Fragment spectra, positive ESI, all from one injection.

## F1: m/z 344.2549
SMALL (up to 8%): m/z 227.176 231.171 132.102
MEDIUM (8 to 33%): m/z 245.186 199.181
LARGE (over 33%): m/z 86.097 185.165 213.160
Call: [M+H]+ of C17H33N3O4; a weak lead is Val-Leu-Ile, CCC(C)C(NC(=O)C(CC(C)C)NC(=O)C(N)C(C)C)C(=O)O or something close to it. Likely class: Polypeptides. Elutes at 237 s.

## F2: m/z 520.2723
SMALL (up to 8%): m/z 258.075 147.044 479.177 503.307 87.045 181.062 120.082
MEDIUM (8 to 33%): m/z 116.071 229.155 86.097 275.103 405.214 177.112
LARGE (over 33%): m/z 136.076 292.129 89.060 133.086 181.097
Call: Small ions: 116.071 C5H10NO2+, 89.060 C4H9O2+, 87.045 C4H7O2+, 86.097 C5H12N+. Often a marker: 89.060 (polyethylene glycol unit), 86.097 (leucine or isoleucine immonium); isomers are possible. Elutes at 238 s.

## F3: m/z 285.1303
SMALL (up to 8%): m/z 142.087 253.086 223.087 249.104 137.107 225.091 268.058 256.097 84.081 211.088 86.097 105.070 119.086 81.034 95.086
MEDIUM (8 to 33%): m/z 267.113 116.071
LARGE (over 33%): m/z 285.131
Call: Tentative composition C12H22NaO6+. A better scan would help confirm this. Elutes at 242 s.

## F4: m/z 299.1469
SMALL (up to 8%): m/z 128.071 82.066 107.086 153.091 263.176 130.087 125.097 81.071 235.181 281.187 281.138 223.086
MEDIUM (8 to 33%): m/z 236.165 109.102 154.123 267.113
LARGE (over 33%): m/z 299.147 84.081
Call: Small ions: 128.071 C6H10NO2+, 109.102 C8H13+, 107.086 C8H11+, 84.081 C5H10N+, 82.066 C5H8N+. Often a marker: 84.081 (lysine or pipecolate immonium); isomers are possible. Elutes at 245 s.

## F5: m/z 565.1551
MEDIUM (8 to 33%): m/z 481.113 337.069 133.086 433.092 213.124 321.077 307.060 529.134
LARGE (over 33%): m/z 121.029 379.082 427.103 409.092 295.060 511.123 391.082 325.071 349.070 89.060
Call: Precursor loses 2 H2O to 529.134, 3 H2O to 511.123. Small ions: 133.086 C6H13O3+, 89.060 C4H9O2+. Often a marker: 133.086 (polyethylene glycol unit), 89.060 (polyethylene glycol unit); isomers are possible. Elutes at 246 s.

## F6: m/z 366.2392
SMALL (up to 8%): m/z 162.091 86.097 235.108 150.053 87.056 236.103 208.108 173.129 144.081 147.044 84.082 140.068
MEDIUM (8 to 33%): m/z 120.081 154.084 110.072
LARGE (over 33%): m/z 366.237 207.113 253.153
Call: Small ions: 173.129 C8H17N2O2+, 144.081 C10H10N+, 120.081 C8H10N+, 87.056 C3H7N2O+, 86.097 C5H12N+. Often a marker: 120.081 (phenylalanine immonium); isomers are possible. Elutes at 246 s.

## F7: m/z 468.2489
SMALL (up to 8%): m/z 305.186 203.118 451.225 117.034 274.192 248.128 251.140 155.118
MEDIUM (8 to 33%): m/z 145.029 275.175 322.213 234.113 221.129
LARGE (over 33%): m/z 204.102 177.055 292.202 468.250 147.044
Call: [M+H]+ of C26H33N3O5; a weak lead is COc1cc(C=CC(=O)NCCCCN(CCCN)C(=O)C=Cc2ccc(O)cc2)ccc1O or something close to it. Likely class: Cinnamic acids and derivatives. Elutes at 247 s.
Chance of each structure for C26H33N3O5 [M+H]+: COc1cc(C=CC(=O)NCCCCN(CCCN)C(=O)C=Cc2ccc(O)cc2)ccc1O, p=0.12; COc1cc(C=CC(=O)NCCCCNCCCNC(=O)C=Cc2ccc(O)cc2)ccc1O, p=0.11; COc1cc(C=CC(=O)N(CCCCN)CCCNC(=O)C=Cc2ccc(O)cc2)ccc1O, p=0.10; COc1cc(C=CC(=O)NCCCNCCCCNC(=O)C=Cc2ccc(O)cc2)ccc1O, p=0.05; other, p=0.62

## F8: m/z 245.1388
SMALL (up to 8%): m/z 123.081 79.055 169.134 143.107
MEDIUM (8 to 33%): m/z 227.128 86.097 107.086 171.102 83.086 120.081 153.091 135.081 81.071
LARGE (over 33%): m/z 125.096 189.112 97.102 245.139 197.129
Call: Precursor loses H2O to 227.128, C6H10O5 to 83.086. Small ions: 125.096 C8H13O+, 107.086 C8H11+, 97.102 C7H13+, 86.097 C5H12N+, 83.086 C6H11+. Often a marker: 86.097 (leucine or isoleucine immonium); isomers are possible. Elutes at 253 s.

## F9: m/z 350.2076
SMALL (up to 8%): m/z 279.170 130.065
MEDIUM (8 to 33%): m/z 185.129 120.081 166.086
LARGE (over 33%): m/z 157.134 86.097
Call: [M+H]+ of C18H27N3O4; probably Ile-Ala-Phe, CCC(C)C(N)C(=O)NC(C)C(=O)NC(Cc1ccccc1)C(=O)O or a near isomer. Likely class: Polypeptides. Elutes at 255 s.
Chance of each structure for C18H27N3O4 [M+H]+: Ile-Ala-Phe, CCC(C)C(N)C(=O)NC(C)C(=O)NC(Cc1ccccc1)C(=O)O, p=0.72; Leu-Ala-Phe, CC(C)CC(N)C(=O)NC(C)C(=O)NC(Cc1ccccc1)C(=O)O, p=0.06; other, p=0.22

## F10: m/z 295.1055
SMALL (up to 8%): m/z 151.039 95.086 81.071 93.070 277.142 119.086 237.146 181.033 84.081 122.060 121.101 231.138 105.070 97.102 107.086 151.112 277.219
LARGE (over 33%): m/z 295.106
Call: Tentative composition C15H16N2NaO3+. This ion alone may not settle the call. Elutes at 260 s.

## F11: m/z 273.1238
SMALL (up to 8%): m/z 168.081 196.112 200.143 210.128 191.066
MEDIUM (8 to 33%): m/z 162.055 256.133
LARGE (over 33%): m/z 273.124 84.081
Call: Ion C15H17N2O3+, likely [M+H]+ of C15H16N2O3; structure open. A better scan would help confirm this. Elutes at 260 s.
Chance of each structure for C15H16N2O3 [M+H]+: N-(2-oxochromen-6-yl)piperidine-2-carboxamide, O=C(Nc1ccc2oc(=O)ccc2c1)C1CCCCN1, p=0.12; 1-amino-N-(2-oxochromen-6-yl)cyclopentane-1-carboxamide, NC1(C(=O)Nc2ccc3oc(=O)ccc3c2)CCCC1, p=0.03; other, p=0.85

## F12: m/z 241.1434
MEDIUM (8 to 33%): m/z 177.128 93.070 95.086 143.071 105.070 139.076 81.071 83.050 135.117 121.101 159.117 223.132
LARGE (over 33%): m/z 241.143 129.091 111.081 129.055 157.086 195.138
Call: Precursor loses CH2O2 to 195.138, CH2O2 + H2O to 177.128, C6H10O4 to 95.086. Ion C13H21O4+, likely [M+H]+ of C13H20O4; structure open. Elutes at 262 s.

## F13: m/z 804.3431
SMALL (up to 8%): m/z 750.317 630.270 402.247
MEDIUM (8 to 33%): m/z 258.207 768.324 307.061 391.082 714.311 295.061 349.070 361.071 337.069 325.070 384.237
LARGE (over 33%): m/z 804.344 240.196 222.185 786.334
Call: Precursor loses H2O to 786.334, 2 H2O to 768.324. Elutes at 263 s.

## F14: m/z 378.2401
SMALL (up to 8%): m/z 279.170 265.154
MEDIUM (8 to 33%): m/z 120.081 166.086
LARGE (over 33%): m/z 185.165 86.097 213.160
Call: [M+H]+ of C20H31N3O4; a weak lead is Ile-Val-Phe, CCC(C)C(N)C(=O)NC(C(=O)NC(Cc1ccccc1)C(=O)O)C(C)C or something close to it. Likely class: Polypeptides. Elutes at 264 s.
Chance of each structure for C20H31N3O4 [M+H]+: Ile-Val-Phe, CCC(C)C(N)C(=O)NC(C(=O)NC(Cc1ccccc1)C(=O)O)C(C)C, p=0.13; Leu-Val-Phe, CC(C)CC(N)C(=O)NC(C(=O)NC(Cc1ccccc1)C(=O)O)C(C)C, p=0.10; Val-Leu-Phe, CC(C)CC(NC(=O)C(N)C(C)C)C(=O)NC(Cc1ccccc1)C(=O)O, p=0.07; Val-Ile-Phe, CCC(C)C(NC(=O)C(N)C(C)C)C(=O)NC(Cc1ccccc1)C(=O)O, p=0.06; other, p=0.64

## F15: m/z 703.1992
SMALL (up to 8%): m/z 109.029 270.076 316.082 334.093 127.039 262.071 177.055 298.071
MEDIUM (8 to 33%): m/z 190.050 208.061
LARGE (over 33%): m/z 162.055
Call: Small ions: 109.029 C6H5O2+. Formula candidates: C32H35N2O16+ (100% of fragment height). Elutes at 270 s.

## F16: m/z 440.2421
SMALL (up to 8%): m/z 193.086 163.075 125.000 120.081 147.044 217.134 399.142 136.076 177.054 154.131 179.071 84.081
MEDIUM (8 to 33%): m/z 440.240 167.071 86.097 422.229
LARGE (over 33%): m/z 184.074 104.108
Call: A weak lead: PC 11:0, C19H38NO8P, [M+H]+. Elutes at 271 s.

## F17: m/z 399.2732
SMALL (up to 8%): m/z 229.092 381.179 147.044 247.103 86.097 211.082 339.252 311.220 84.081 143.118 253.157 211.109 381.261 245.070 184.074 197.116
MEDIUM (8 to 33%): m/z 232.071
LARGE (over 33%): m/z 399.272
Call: Precursor loses C2H4O2 to 339.252. Small ions: 86.097 C5H12N+, 84.081 C5H10N+. Elutes at 273 s.

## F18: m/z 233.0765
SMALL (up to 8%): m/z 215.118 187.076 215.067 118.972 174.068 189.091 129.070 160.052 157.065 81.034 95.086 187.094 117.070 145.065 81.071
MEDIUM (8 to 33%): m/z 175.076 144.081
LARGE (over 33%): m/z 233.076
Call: Precursor loses H2O to 215.067. Small ions: 144.081 C10H10N+, 129.070 C10H9+, 117.070 C9H9+, 81.071 C6H9+, 81.034 C5H5O+. Elutes at 275 s.

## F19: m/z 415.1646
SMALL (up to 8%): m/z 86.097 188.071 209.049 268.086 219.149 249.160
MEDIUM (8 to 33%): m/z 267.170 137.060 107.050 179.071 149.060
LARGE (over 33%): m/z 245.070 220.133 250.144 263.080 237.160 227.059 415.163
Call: Small ions: 107.050 C7H7O+, 86.097 C5H12N+. Formula candidates: C17H27N4O6S+ (98% of fragment height). Elutes at 275 s.

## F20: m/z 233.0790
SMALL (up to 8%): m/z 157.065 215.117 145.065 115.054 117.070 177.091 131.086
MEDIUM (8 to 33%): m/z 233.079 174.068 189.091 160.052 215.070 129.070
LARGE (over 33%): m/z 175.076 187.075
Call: Tentative composition C11H14NaO4+. This ion alone may not settle the call. Elutes at 276 s.

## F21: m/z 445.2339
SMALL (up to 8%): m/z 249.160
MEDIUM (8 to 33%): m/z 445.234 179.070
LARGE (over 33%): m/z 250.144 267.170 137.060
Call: [M+H]+ of C24H32N2O6; best candidate, uncertain: JBIR-94, COc1cc(CCC(=O)NCCCCNC(=O)CCc2ccc(O)c(OC)c2)ccc1O. Likely class: Phenols. Elutes at 282 s.
Chance of each structure for C24H32N2O6 [M+H]+: JBIR-94, COc1cc(CCC(=O)NCCCCNC(=O)CCc2ccc(O)c(OC)c2)ccc1O, p=0.68; other, p=0.32

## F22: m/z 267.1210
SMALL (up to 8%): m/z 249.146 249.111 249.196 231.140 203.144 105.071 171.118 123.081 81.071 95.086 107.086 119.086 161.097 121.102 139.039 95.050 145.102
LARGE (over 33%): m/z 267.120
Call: Precursor loses H2O to 249.111. Small ions: 123.081 C8H11O+, 107.086 C8H11+, 105.071 C8H9+, 95.086 C7H11+, 81.071 C6H9+. Elutes at 288 s.

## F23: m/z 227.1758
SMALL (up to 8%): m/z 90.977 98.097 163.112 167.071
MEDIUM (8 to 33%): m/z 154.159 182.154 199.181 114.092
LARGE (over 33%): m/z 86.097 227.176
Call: Precursor loses CO to 199.181, CH3NO to 182.154. [M+H]+ of C12H22N2O2; a weak lead is Cyclo(L-leucyl-leucyl), CC(C)CC1NC(=O)C(CC(C)C)NC1=O or something close to it. Likely class: Carboxylic acids and derivatives. Elutes at 290 s.
Chance of each structure for C12H22N2O2 [M+H]+: Cyclo(L-leucyl-leucyl), CC(C)CC1NC(=O)C(CC(C)C)NC1=O, p=0.50; Cyclo-(Leu-Ile), CCC(C)C1N=C(O)C(CC(C)C)N=C1O, p=0.04; other, p=0.46

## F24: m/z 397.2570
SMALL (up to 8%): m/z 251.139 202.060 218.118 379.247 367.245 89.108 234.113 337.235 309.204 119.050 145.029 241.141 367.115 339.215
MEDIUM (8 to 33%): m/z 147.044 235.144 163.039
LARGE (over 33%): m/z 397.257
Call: Precursor loses H2O to 379.247. Small ions: 89.108 C4H13N2+. Elutes at 291 s.

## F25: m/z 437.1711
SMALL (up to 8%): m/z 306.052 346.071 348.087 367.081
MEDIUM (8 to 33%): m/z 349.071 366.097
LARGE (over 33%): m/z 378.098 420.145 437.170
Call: Precursor loses NH3 to 420.145, C3H9N to 378.098. Formula candidates: C24H25N2O6+ (82% of fragment height); C16H29N4O8S+ (93% of fragment height). Elutes at 293 s.

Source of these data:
Sample origin: Mus musculus
Acquired on: Q Exactive
Preparation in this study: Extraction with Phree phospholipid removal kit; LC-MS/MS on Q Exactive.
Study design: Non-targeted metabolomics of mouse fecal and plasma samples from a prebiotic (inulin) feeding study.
Treatment: inulin prebiotic
Extract: Phree phospholipid removal kit
Data set: Plasma and Fecal Samples
Repository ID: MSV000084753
